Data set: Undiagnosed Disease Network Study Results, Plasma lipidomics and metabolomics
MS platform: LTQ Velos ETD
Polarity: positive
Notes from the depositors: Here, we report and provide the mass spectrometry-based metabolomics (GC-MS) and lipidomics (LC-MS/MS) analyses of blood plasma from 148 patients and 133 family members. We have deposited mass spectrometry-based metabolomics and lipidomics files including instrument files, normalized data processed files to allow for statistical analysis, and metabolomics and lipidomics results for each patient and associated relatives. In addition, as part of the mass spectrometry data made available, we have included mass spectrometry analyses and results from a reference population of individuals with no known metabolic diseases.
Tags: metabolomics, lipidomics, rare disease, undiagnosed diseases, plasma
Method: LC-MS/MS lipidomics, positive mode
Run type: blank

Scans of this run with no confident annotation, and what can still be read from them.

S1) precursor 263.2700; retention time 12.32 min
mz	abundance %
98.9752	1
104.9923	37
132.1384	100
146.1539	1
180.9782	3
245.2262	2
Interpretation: Best ion formula, uncertain: C14H35N2O2+. This scan alone may not settle the call. Estimated probability 0.72.
Annotated peaks: m/z 132.1384 C7H18NO+ (loss of C7H17NO)

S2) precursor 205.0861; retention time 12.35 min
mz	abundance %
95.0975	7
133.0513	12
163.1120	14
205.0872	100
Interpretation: Best ion formula, uncertain: C12H13O3+. This scan alone may not settle the call.

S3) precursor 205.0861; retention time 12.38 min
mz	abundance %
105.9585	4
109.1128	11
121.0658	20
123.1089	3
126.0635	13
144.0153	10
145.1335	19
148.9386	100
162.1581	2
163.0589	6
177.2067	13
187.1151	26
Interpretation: Best ion formula, uncertain: C12H13O3+. This scan alone may not settle the call. Some main peaks are unassigned, so the spectrum may be mixed.

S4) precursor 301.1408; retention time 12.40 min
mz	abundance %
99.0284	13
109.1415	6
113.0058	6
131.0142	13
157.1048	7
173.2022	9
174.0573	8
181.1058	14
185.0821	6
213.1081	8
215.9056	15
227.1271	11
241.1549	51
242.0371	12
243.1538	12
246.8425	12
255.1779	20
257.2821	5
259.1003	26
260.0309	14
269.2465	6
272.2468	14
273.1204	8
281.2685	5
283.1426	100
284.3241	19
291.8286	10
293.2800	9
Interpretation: The ion is C16H22NaO4+. This ion alone may not settle the call. Some main peaks are unassigned, so the spectrum may be mixed.

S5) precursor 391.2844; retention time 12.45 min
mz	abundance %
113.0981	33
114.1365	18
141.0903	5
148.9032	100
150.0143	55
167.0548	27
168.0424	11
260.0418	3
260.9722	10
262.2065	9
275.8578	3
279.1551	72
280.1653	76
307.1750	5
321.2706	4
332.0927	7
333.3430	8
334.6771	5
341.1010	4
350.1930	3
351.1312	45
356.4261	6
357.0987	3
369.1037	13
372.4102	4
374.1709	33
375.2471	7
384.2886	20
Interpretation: Best ion formula, uncertain: C24H39O4+. Some main peaks are unassigned, so the spectrum may be mixed.

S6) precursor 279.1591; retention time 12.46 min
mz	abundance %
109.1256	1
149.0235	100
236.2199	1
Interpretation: Likely formula C16H22O4 ([M+H]+, ion C16H23O4+). Class: Benzene and substituted derivatives. Estimated probability 0.81.
Annotated peaks: m/z 149.0235 C8H5O3+ (loss of C8H18O)
Candidates for C16H22O4 [M+H]+, with the chance of each: Diisobutyl phthalate, CC(C)COC(=O)c1ccccc1C(=O)OCC(C)C (0.26) | Octyl hydrogen phthalate, CCCCCCCCOC(=O)c1ccccc1C(=O)O (0.06) | Dibutyl phthalate, CCCCOC(=O)c1ccccc1C(=O)OCCCC (0.06) | not listed (0.62)

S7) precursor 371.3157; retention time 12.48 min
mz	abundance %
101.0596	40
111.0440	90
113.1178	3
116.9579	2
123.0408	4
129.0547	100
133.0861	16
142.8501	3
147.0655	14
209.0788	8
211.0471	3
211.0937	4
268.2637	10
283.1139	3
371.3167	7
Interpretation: Tentatively Di(2-ethylhexyl) adipate, CCCCC(CC)COC(=O)CCCCC(=O)OCC(CC)CCCC (C22H42O4, [M+H]+). Class: Fatty Acyls. Estimated probability 0.67.
Annotated peaks: m/z 101.0596 C5H9O2+ | m/z 111.0440 C6H7O2+ | m/z 129.0547 C6H9O3+ | m/z 147.0655 C6H11O4+ | m/z 371.3167 precursor
Candidates for C22H42O4 [M+H]+, with the chance of each: Di(2-ethylhexyl) adipate, CCCCC(CC)COC(=O)CCCCC(=O)OCC(CC)CCCC (0.67) | Dioctyl adipate, CCCCCCCCOC(=O)CCCCC(=O)OCCCCCCCC (0.11) | not listed (0.22)

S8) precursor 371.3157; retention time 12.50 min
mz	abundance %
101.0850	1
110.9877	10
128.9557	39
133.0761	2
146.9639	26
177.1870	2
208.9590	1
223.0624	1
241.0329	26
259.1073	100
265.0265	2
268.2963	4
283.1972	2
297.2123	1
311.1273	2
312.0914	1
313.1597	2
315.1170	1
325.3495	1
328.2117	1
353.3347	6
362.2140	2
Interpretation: The ion is C22H43O4+. This scan alone may not settle the call. Some main peaks are unassigned, so the spectrum may be mixed.

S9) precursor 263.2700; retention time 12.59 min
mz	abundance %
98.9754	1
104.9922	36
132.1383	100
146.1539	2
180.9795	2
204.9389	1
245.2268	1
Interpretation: Best ion formula, uncertain: C14H35N2O2+. This scan alone may not settle the call. Estimated probability 0.72.
Annotated peaks: m/z 132.1383 C7H18NO+ (loss of C7H17NO)

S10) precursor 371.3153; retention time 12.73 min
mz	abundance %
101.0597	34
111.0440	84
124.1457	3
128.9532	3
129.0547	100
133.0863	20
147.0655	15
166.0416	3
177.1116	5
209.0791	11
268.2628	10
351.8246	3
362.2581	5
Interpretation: Tentatively Di(2-ethylhexyl) adipate, CCCCC(CC)COC(=O)CCCCC(=O)OCC(CC)CCCC (C22H42O4, [M+H]+). Class: Fatty Acyls. Estimated probability 0.66.
Annotated peaks: m/z 101.0597 C5H9O2+ | m/z 111.0440 C6H7O2+ | m/z 129.0547 C6H9O3+ | m/z 147.0655 C6H11O4+
Candidates for C22H42O4 [M+H]+, with the chance of each: Di(2-ethylhexyl) adipate, CCCCC(CC)COC(=O)CCCCC(=O)OCC(CC)CCCC (0.66) | Dioctyl adipate, CCCCCCCCOC(=O)CCCCC(=O)OCCCCCCCC (0.11) | not listed (0.23)

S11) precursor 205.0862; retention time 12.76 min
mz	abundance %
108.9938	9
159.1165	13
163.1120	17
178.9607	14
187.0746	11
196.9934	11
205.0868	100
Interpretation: Best ion formula, uncertain: C12H13O3+. This scan alone may not settle the call.

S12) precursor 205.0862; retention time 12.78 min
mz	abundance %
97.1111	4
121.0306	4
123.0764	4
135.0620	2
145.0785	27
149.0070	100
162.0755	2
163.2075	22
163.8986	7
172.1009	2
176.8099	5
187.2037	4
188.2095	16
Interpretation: Best ion formula, uncertain: C12H13O3+. This scan alone may not settle the call. Some main peaks are unassigned, so the spectrum may be mixed.

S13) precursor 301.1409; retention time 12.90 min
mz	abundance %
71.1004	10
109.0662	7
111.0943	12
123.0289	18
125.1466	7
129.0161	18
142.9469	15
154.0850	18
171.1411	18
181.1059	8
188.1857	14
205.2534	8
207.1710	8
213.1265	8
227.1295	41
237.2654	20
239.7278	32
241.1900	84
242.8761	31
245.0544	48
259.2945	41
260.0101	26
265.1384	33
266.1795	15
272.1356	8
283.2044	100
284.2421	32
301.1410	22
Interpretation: The ion is C16H22NaO4+. This ion alone may not settle the call. Some main peaks are unassigned, so the spectrum may be mixed.

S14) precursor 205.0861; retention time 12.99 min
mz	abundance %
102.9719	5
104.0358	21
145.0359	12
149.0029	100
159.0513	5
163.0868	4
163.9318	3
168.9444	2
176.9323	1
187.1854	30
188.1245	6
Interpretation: Best ion formula, uncertain: C12H13O3+. This scan alone may not settle the call. Some main peaks are unassigned, so the spectrum may be mixed.

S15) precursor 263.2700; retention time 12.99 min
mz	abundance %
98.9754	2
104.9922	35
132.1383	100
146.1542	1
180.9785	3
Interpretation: Best ion formula, uncertain: C14H35N2O2+. This scan alone may not settle the call. Estimated probability 0.71.
Annotated peaks: m/z 132.1383 C7H18NO+ (loss of C7H17NO)
